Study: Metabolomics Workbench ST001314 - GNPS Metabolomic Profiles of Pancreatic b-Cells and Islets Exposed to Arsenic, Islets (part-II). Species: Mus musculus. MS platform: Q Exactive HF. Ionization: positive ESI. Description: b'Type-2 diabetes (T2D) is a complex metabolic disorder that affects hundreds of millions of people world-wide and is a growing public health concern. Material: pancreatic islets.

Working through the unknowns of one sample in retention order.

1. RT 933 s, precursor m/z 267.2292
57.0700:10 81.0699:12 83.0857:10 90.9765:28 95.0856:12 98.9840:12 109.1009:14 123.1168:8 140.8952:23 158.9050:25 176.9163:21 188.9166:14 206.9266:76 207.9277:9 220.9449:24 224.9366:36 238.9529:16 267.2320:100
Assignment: No confident match or formula.

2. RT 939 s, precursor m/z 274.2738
57.0701:7[C4H9+] 70.0651:2[C4H8N+] 71.0855:7[C5H11+] 85.1009:4[C6H13+] 88.0756:5[C4H10NO+] 89.0596:13 96.0802:2[C6H10N+] 102.0910:1[C5H12NO+] 106.0863:4[C4H12NO2+] 107.0703:12 139.1354:11 140.1422:3 182.9409:1 183.9120:1 227.9223:1 227.9732:1 256.2633:4[C16H34NO+ (H2O lost)] 274.2735:100[C16H36NO2+ precursor]
Assignment: Likely formula C16H35NO2 ([M+H]+, ion C16H36NO2+). Estimated probability 0.90.
Chance of each structure: Lauryldiethanolamine, CCCCCCCCCCCCN(CCO)CCO as [M+H]+ (0.10); Palmitic acid, CCCCCCCCCCCCCCCC(=O)O as [M+NH4]+ (0.09); Dodecyl isobutyrate, CCCCCCCCCCCCOC(=O)C(C)C as [M+NH4]+ (0.03); something else (0.78)

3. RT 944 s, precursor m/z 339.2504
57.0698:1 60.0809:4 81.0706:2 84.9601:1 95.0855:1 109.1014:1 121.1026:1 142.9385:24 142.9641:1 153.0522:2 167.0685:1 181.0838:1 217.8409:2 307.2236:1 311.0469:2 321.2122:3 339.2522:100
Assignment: Unassigned.

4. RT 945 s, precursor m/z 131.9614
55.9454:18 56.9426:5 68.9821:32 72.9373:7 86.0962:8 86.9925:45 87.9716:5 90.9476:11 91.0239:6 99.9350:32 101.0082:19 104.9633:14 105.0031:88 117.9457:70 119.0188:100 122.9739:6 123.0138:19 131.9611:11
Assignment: Mass differences fit CH4O to 99.9350.

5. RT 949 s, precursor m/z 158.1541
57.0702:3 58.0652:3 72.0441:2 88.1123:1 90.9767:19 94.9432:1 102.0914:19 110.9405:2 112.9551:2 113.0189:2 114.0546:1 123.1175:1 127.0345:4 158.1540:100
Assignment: Tentative composition C9H20NO+.
